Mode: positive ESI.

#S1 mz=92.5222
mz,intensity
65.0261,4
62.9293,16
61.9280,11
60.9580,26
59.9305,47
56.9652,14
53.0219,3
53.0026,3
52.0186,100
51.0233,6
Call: No formula scored well. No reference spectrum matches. tR 729 s.

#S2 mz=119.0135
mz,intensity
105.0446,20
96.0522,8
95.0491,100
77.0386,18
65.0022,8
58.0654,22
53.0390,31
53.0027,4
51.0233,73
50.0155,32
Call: Low-mass fragments fit 53.0390 C4H5+. No formula scored well. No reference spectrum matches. tR 888 s.

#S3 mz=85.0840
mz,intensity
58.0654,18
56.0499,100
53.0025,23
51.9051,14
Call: C5H10N+; most likely C5H9N as [M+H]+. No structure assigned. The selected precursor is its M+1 isotope peak. tR 914 s.

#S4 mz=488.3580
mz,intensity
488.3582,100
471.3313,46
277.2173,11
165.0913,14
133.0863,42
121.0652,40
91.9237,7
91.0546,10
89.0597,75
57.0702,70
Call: Tentatively CC(C)(C)CC(C)(C)c1ccc(OCCOCCOCCOCCOCCOCCO)cc1 (C26H46O7, [M+NH4]+). Likely class: Benzene and substituted derivatives. tR 772 s.
Ranked candidates for C26H46O7 [M+NH4]+: CC(C)(C)CC(C)(C)c1ccc(OCCOCCOCCOCCOCCOCCO)cc1 69%; none of these 31%
Peak assignments: 57.0702: C4H9+; 91.0546: C7H7+; 121.0652: C8H9O+; 165.0913: C10H13O2+; 471.3313: C26H47O7+ (loss of NH3); 488.3582: C26H50NO7+ (precursor)

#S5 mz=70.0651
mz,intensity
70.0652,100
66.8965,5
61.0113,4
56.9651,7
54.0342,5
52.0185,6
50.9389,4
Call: C4H8N+; most likely C4H7N as [M+H]+. No structure assigned. tR 926 s.

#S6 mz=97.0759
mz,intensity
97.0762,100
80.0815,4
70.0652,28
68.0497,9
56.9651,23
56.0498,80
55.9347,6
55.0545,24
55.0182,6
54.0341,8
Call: Ion formula probably C5H9N2+. tR 915 s.
Peak assignments: 54.0341: C3H4N+ (loss of C2H5N); 55.0545: C4H7+ (loss of CH2N2); 56.0498: C3H6N+ (loss of C2H3N); 68.0497: C4H6N+ (loss of CH3N); 70.0652: C4H8N+ (loss of HCN); 97.0762: C5H9N2+ (precursor)

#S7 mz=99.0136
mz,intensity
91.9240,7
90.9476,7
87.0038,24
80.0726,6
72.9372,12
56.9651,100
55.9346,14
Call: Reads as inorganic or metal-containing ion. tR 537 s.

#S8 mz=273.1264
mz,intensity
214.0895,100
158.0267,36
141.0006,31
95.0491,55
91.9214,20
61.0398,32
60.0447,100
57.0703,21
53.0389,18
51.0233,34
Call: Ranked ion formulas (unconfirmed): C12H21N2O3S+, score 0.69. The first would be C12H20N2O3S as [M+H]+. If C12H21N2O3S+: peaks explained: 214.0895 C10H16NO2S+, 158.0267 C6H8NO2S+, 141.0006 C6H5O2S+, 95.0491 C6H7O+, 60.0447 C2H6NO+, 57.0703 C4H9+, 53.0389 C4H5+, 51.0233 C4H3+. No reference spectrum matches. tR 924 s.

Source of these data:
Source: Homo sapiens
Mass spectrometer: Q Exactive
Study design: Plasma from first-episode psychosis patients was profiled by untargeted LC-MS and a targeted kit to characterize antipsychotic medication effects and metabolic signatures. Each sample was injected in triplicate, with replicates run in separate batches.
Run details: clinical group: first episode psychosis; material: plasma
Project: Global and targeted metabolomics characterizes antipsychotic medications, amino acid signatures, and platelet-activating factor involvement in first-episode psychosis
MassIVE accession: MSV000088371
